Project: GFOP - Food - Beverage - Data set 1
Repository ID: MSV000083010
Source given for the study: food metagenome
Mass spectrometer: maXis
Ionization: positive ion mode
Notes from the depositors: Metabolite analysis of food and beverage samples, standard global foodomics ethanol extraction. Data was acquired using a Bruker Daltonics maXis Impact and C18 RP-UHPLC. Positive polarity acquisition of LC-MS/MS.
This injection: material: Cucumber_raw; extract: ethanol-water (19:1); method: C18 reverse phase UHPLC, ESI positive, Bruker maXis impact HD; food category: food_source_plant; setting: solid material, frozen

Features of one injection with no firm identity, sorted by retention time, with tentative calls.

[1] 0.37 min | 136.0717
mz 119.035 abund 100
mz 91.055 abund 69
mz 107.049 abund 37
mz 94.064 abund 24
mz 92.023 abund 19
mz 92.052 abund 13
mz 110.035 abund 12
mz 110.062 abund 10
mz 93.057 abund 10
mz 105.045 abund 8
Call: Fragments with one fitting formula: 92.023 C4H2N3+. Formula: undetermined. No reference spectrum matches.

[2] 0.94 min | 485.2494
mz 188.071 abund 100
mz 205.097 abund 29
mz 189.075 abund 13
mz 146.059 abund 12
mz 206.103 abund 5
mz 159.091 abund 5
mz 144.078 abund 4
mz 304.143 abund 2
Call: Formula candidates: C23H37N2O9+ 0.19. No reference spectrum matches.

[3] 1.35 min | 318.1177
mz 121.028 abund 100 (C7H5O2+ (C6H15NO6 lost))
mz 139.038 abund 97 (C7H7O3+ (C6H13NO5 lost))
mz 127.036 abund 10
mz 219.019 abund 9
mz 122.032 abund 9
mz 97.026 abund 7
mz 145.052 abund 6
mz 140.048 abund 5
Call: Tentatively Benzoic acid + 1O, O-Hex, O=C(O)c1ccc(OC2OC(CO)C(O)C(O)C2O)cc1 or a related isomer (C13H16O8, [M+NH4]+).
Possible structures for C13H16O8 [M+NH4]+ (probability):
- Benzoic acid + 1O, O-Hex, O=C(O)c1ccc(OC2OC(CO)C(O)C(O)C2O)cc1: 14%
- glucosyl salicylate, O=C(OC1OC(CO)C(O)C(O)C1O)c1ccccc1O: 4%
- 1-(4-Hydroxybenzoyl)glucose, O=C(OC1OC(CO)C(O)C(O)C1O)c1ccc(O)cc1: 4%
- something else: 78%
